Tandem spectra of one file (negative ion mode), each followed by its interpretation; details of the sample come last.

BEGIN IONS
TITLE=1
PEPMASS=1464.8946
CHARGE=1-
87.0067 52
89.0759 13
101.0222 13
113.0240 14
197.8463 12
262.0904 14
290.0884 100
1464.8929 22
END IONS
Ion C73H130N3O26-, likely [M-H]- of C73H131N3O26; structure open. RT 10.0 min. Collision energy 25.
Peaks:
  113.0240 C5H5O3-
  290.0884 C11H16NO8-
  1464.8929 C73H130N3O26- (precursor)
Possible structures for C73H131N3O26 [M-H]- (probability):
  GM2 d18:1/24:1, CCCCCCCCC=CCCCCCCCCCCCCCC(=O)NC(COC1OC(CO)C(OC2OC(CO)C(OC3OC(CO)C(O)C(O)C3NC(C)=O)C(OC3(C(=O)O)CC(O)C(NC(C)=O)C(C(O)C(O)CO)O3)C2O)C(O)C1O)C(O)C=CCCCCCCCCCCCCC: 0.30
  GM2 d20:0/22:2, CCCCCC=CCC=CCCCCCCCCCCCC(=O)NC(COC1OC(CO)C(OC2OC(CO)C(OC3OC(CO)C(O)C(O)C3NC(C)=O)C(OC3(C(=O)O)CC(O)C(NC(C)=O)C(C(O)C(O)CO)O3)C2O)C(O)C1O)C(O)CCCCCCCCCCCCCCCCC: 0.10
  something else: 0.60

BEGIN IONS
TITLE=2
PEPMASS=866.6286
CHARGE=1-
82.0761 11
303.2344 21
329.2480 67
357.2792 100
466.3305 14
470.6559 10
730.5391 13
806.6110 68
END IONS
Tentatively the lipid PC O-40:5 (C48H88NO7P, [M+HCOO]-). RT 10.3 min. Collision energy 25.
Peaks:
  329.2480 C22H33O2-
  357.2792 C24H37O2-
  466.3305 C23H49NO6P-
  730.5391 C40H77NO8P-

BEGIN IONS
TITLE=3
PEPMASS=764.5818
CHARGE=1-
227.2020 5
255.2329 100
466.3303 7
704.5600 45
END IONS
Ion C41H83NO9P-, likely [M+HCOO]- of C40H82NO7P; structure open. RT 10.3 min. Collision energy 25.
Peaks:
  227.2020 C14H27O2-
  255.2329 C16H31O2-
  466.3303 C23H49NO6P-
  704.5600 C39H79NO7P- (loss of C2H4O2)

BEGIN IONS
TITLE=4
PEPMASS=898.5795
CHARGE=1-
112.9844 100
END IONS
Tentative composition C46H86NNaO12P-. Another ion of the same compound would help confirm this. RT 9.9 min. Collision energy 25.

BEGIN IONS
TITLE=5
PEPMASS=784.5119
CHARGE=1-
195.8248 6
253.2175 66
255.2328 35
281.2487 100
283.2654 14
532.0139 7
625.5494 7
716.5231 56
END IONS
Likely the lipid PE 34:1 (C39H76NO8P, [M-H+HCOONa]-). Another ion of the same compound would help confirm this. RT 9.9 min. Collision energy 25.
Peaks:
  253.2175 C16H29O2-
  255.2328 C16H31O2-
  281.2487 C18H33O2-

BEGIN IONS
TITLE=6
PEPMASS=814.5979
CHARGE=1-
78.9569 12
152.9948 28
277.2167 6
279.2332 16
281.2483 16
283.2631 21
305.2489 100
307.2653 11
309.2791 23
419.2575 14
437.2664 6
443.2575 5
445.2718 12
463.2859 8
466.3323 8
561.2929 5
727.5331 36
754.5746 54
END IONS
Tentatively the lipid PC O-36:3 (C44H84NO7P, [M+HCOO]-). RT 9.7 min. Collision energy 25.
Peaks:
  152.9948 C3H6O5P-
  277.2167 C18H29O2-
  279.2332 C18H31O2-
  281.2483 C18H33O2-
  305.2489 C20H33O2-
  309.2791 C20H37O2-
  419.2575 C21H40O6P-
  437.2664 C21H42O7P-
  443.2575 C23H40O6P-
  445.2718 C23H42O6P-
  754.5746 C43H81NO7P- (loss of C2H4O2)

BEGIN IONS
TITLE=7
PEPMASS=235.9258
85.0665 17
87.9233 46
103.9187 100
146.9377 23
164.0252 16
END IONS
Likely inorganic or metal-containing ion. RT 9.8 min. Collision energy 25.

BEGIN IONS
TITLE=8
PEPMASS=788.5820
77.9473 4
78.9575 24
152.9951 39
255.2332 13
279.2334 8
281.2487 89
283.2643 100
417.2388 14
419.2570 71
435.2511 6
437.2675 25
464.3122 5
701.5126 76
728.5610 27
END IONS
Tentative composition C43H83NO9P-. Likely class: Glycerophospholipids. The spectrum may be mixed. RT 9.9 min. Collision energy 25.
Peaks:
  152.9951 C3H6O5P-
  255.2332 C16H31O2-
  279.2334 C18H31O2-
  281.2487 C18H33O2-
  283.2643 C18H35O2-
  419.2570 C21H40O6P-
  435.2511 C21H40O7P-
  437.2675 C21H42O7P-
  701.5126 C39H74O8P- (loss of C4H9NO)
  728.5610 C41H79NO7P- (loss of C2H4O2)

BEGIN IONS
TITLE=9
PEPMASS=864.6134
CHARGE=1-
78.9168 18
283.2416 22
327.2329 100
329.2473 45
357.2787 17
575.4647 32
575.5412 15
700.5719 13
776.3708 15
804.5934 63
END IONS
Tentative composition C49H87NO9P-. RT 10.1 min. Collision energy 25.
Peaks:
  327.2329 C22H31O2-
  575.5412 C38H71O3-
  804.5934 C47H83NO7P- (loss of C2H4O2)

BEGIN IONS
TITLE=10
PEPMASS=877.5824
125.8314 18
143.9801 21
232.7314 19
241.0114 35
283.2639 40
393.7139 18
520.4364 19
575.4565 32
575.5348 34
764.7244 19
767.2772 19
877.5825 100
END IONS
Tentatively the lipid PI 37:1 (C46H87O13P, [M-H]-). RT 9.8 min. Collision energy 25.

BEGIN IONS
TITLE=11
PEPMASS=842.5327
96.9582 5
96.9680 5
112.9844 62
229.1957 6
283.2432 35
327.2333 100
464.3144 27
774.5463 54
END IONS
Likely the lipid PE O-40:7 (C45H78NO7P, [M-H+HCOONa]-). Another ion of the same compound would help confirm this. RT 10.1 min. Collision energy 25.
Peaks:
  229.1957 C17H25-
  283.2432 C21H31-
  327.2333 C22H31O2-
  774.5463 C45H77NO7P- (loss of CHNaO2)

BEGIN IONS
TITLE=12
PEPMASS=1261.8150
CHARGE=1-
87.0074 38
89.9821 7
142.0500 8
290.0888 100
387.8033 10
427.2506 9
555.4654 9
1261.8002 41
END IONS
Tentatively GM3 d20:1/22:1, CCCCCCCCC=CCCCCCCCCCCCC(=O)NC(COC1OC(CO)C(OC2OC(CO)C(O)C(OC3(C(=O)O)CC(O)C(NC(C)=O)C(C(O)C(O)CO)O3)C2O)C(O)C1O)C(O)C=CCCCCCCCCCCCCCCC or a related isomer (C65H118N2O21, [M-H]-). RT 10.1 min. Collision energy 25.
Peaks:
  142.0500 C6H8NO3-
  290.0888 C11H16NO8-
  1261.8002 C65H117N2O21- (precursor)
Possible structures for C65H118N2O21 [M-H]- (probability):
  GM3 d18:1/24:1, CCCCCCCCC=CCCCCCCCCCCCCCC(=O)NC(COC1OC(CO)C(OC2OC(CO)C(O)C(OC3(C(=O)O)CC(O)C(NC(C)=O)C(C(O)C(O)CO)O3)C2O)C(O)C1O)C(O)C=CCCCCCCCCCCCCC: 0.18
  GM3 d20:1/22:1, CCCCCCCCC=CCCCCCCCCCCCC(=O)NC(COC1OC(CO)C(OC2OC(CO)C(O)C(OC3(C(=O)O)CC(O)C(NC(C)=O)C(C(O)C(O)CO)O3)C2O)C(O)C1O)C(O)C=CCCCCCCCCCCCCCCC: 0.07
  CCCCCCC=CCCCCCCCCCC(=O)NC(COC1OC(CO)C(OC2OC(CO)C(O)C(OC3(C(=O)O)CC(O)C(NC(C)=O)C(C(O)C(O)CO)O3)C2O)C(O)C1O)C(O)C=CCCCCCCCCCCCCCCCCCCC: 0.03
  something else: 0.72

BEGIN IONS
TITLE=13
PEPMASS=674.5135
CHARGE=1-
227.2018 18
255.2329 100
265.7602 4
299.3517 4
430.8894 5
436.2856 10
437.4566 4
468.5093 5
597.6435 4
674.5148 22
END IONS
Ion C37H73NO7P-, likely [M-H]- of C37H74NO7P; structure open. Likely class: Glycerophospholipids. This scan alone may not settle the call. RT 10.4 min. Collision energy 25.
Peaks:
  227.2018 C14H27O2-
  255.2329 C16H31O2-
  674.5148 C37H73NO7P- (precursor)

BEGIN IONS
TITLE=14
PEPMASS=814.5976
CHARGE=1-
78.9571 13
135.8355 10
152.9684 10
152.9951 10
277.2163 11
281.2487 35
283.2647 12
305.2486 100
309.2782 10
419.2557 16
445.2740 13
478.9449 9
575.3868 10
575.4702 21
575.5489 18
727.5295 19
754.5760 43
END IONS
Tentatively the lipid PC O-36:3 (C44H84NO7P, [M+HCOO]-). RT 10.0 min. Collision energy 25.
Peaks:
  152.9951 C3H6O5P-
  277.2163 C18H29O2-
  281.2487 C18H33O2-
  283.2647 C18H35O2-
  305.2486 C20H33O2-
  419.2557 C21H40O6P-
  445.2740 C30H37O3-
  727.5295 C41H76O8P- (loss of C4H9NO)
  754.5760 C43H81NO7P- (loss of C2H4O2)

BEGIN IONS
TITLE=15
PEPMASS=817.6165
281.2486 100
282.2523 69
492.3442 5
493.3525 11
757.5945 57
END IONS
Composition C45H87NO9P-; not identified further. What was isolated is the M+1 isotope of that ion. RT 10.2 min. Collision energy 25.

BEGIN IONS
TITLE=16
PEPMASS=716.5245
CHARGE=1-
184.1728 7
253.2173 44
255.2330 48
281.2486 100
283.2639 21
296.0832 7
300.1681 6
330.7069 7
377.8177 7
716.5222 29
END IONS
Ion C39H75NO8P-, likely [M-H]- of C39H76NO8P; structure open. RT 10.2 min. Collision energy 25.
Peaks:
  253.2173 C16H29O2-
  255.2330 C16H31O2-
  281.2486 C18H33O2-
  283.2639 C18H35O2-
  716.5222 C39H75NO8P- (precursor)

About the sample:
Mass spectrometer: Thermo Q Exactive Orbitrap
Method: negative ion mode
Run type: pooled QC
Sample: chromatography: Reversed phase; ACQUITY UPLC CSH C18 (150 x 2.1mm,1.7um); sample source: Renal cancer cells (RCC4) Factor Value[Ion; material: Renal cancer cells (RCC4)
Project: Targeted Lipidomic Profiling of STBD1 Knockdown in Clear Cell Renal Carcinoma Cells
